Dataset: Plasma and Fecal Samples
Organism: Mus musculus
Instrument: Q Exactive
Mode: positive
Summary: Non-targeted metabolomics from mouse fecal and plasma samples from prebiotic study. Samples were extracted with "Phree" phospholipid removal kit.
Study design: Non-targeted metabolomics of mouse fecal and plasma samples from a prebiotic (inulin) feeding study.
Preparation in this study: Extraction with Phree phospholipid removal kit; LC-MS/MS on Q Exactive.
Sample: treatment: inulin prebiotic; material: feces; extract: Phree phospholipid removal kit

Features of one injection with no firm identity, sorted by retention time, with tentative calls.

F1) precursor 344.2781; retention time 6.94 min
81.071   23 (C6H9+)
95.086   15 (C7H11+)
125.096   15 (C8H13O+)
130.123   48 (C7H16NO+)
158.154   100 (C9H20NO+)
166.123   15 (C10H16NO+)
184.133   45 (C10H18NO2+)
216.160   52 (C11H22NO3+)
277.217   16 (C18H29O2+)
326.269   84 (C19H36NO3+)
Tentative composition C19H38NO4+. This scan alone may not settle the call. Confidence 0.86.

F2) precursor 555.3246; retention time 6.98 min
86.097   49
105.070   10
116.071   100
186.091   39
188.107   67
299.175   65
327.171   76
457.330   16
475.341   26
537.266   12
Low-mass fragments fit 116.071 C5H10NO2+, 105.070 C8H9+, 86.097 C5H12N+. Formula: undetermined. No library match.

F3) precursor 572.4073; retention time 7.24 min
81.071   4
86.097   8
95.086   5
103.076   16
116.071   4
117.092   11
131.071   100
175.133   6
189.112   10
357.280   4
Tentative formulas, best first: C31H59NO6P+ (score 0.61, explains 97%). The first would be C31H58NO6P as [M+H]+. Assuming C31H59NO6P+: fragments: 175.133 C9H19O3+, 131.071 C6H11O3+, 117.092 C6H13O2+, 116.071 C5H10NO2+, 103.076 C5H11O2+, 95.086 C7H11+, 86.097 C5H12N+. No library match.

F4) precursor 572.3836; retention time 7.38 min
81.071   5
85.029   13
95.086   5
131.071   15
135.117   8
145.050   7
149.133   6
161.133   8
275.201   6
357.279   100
Low-mass fragments fit 161.133 C12H17+, 149.133 C11H17+, 135.117 C10H15+, 131.071 C6H11O3+, 95.086 C7H11+, 85.029 C4H5O2+, 81.071 C6H9+. Tentative formulas, best first: C27H60NO7P2+ (score 0.08, explains 100%). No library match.

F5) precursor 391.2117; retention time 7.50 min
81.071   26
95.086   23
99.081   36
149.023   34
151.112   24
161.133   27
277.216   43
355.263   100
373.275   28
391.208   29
Low-mass fragments fit 161.133 C12H17+, 99.081 C6H11O+, 95.086 C7H11+, 81.071 C6H9+. Formula: undetermined. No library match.

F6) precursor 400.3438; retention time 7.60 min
81.071   13 (C6H9+)
95.086   10 (C7H11+)
114.128   10 (C7H16N+)
186.149   9 (C10H20NO2+)
200.165   13 (C11H22NO2+)
268.227   12 (C16H30NO2+)
286.237   10 (C16H32NO3+)
295.227   12
382.332   100 (C23H44NO3+)
400.343   75 (C23H46NO4+ (precursor))
Tentative composition C23H46NO4+. This scan alone may not settle the call. Confidence 0.75.

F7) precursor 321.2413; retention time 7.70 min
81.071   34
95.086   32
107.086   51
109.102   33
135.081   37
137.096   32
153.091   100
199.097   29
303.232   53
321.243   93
Losses from the precursor: H2O to 303.232. Tentative formulas, best first: C20H33O3+ (score 0.88, explains 95%). Assuming C20H33O3+: fragments: 303.232 C20H31O2+, 153.091 C9H13O2+, 137.096 C9H13O+, 135.081 C9H11O+, 109.102 C8H13+, 107.086 C8H11+, 95.086 C7H11+, 81.071 C6H9+. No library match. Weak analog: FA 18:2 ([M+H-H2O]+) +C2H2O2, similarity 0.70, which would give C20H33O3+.

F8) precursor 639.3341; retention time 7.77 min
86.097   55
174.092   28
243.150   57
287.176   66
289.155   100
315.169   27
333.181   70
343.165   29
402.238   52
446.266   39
Low-mass fragments fit 86.097 C5H12N+. Tentative formulas, best first: C28H51N2O14+ (score 0.11, explains 97%). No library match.
